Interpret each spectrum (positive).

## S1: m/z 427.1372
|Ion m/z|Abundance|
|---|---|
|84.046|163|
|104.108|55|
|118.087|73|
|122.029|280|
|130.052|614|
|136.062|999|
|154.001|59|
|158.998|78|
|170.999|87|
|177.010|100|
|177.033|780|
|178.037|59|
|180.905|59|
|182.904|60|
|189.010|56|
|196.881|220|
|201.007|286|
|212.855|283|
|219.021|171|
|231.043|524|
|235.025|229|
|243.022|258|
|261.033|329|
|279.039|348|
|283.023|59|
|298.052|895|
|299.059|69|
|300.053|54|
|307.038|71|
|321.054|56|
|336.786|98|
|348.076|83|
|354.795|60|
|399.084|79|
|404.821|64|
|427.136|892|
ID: Tentative composition C18H28KO9+. This ion alone may not settle the call. Some main peaks are unassigned, so the spectrum may be mixed. tR 17 s.

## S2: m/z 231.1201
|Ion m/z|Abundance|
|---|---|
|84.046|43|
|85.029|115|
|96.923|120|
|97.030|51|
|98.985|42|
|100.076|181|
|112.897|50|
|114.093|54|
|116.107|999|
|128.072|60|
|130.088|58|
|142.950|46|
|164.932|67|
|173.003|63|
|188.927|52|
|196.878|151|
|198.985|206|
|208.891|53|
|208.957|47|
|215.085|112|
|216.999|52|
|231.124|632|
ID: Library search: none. No formula scored well. Fragments with one fitting formula: 130.088 C6H12NO2+, 128.072 C6H10NO2+, 114.093 C6H12NO+, 97.030 C5H5O2+. tR 18 s.

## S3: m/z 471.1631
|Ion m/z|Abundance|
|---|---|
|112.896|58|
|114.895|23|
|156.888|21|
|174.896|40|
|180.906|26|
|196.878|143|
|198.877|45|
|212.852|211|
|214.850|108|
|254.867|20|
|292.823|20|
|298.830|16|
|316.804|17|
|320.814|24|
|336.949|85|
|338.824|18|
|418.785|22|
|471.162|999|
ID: Tentative composition C20H32KO10+. This ion alone may not settle the call. tR 18 s.

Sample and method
Sample origin: Homo sapiens
Instrument: Q Exactive
Preparation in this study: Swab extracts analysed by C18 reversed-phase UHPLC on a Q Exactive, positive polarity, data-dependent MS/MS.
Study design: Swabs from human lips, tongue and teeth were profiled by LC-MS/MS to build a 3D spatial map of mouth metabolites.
Method: C18 RP-UHPLC, Q Exactive, positive mode
Material: mouth swab
Title: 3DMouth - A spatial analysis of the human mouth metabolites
Keywords: Human, Swab, Mouth, Teeth
